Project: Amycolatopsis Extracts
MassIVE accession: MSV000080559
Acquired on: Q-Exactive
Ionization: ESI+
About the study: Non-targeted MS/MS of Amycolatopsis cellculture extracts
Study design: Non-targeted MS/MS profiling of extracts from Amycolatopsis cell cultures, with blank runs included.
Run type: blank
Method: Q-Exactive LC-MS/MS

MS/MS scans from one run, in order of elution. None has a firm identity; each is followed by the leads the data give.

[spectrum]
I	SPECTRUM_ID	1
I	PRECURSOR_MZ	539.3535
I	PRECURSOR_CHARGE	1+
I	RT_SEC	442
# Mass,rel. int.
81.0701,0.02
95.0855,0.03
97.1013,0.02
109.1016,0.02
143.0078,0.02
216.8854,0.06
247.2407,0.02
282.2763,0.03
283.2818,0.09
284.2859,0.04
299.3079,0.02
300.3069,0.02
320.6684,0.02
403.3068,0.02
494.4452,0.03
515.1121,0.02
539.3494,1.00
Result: By mass alone: 109.1016 C8H13+, 97.1013 C7H13+, 95.0855 C7H11+, 81.0701 C6H9+.

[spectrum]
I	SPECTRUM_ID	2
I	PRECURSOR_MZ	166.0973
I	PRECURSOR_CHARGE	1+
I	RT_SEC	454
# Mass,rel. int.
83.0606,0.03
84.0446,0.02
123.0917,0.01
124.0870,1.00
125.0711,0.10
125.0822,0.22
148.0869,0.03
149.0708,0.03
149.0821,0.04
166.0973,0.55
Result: Likely formula C8H11N3O ([M+H]+, ion C8H12N3O+). (p = 0.89).
Structure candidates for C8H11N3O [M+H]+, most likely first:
- 9% N-(2,5-dimethylpyrimidin-4-yl)acetamide, CC(=O)Nc1nc(C)ncc1C (in silico)
- 4% CC(=O)Nc1cnc(C)nc1C (in silico)
- 4% CC(=O)Nc1nc(C)cnc1C (in silico)
- 83% other
Peak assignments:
- m/z 124.0870 C6H10N3+ (C2H2O lost)
- m/z 125.0711 C6H9N2O+ (C2H3N lost)
- m/z 166.0973 C8H12N3O+ (precursor)

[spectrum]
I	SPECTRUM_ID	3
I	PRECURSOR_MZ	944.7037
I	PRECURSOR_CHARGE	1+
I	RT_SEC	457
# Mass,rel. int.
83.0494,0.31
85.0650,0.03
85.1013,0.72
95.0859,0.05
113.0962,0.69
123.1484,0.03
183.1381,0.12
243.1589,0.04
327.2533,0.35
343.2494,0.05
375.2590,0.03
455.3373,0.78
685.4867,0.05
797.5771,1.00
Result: Best ion formula, uncertain: C52H98NO13+. (p = 0.61).
Structure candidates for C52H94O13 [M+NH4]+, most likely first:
- 13% CCCCCCC(=O)OCC(COCC(COC(=O)CCCCCC)(COC(=O)CCCCCC)COC(=O)CCCCCC)(COC(=O)CCCCCC)COC(=O)CCCCCC
- 87% other
Peak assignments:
- m/z 83.0494 C5H7O+
- m/z 85.1013 C6H13+
- m/z 95.0859 C7H11+
- m/z 113.0962 C7H13O+
- m/z 183.1381 C11H19O2+
- m/z 243.1589 C13H23O4+
- m/z 327.2533 C19H35O4+
- m/z 343.2494 C19H35O5+
- m/z 455.3373 C26H47O6+
- m/z 685.4867 C38H69O10+
- m/z 797.5771 C45H81O11+ (C7H17NO2 lost)
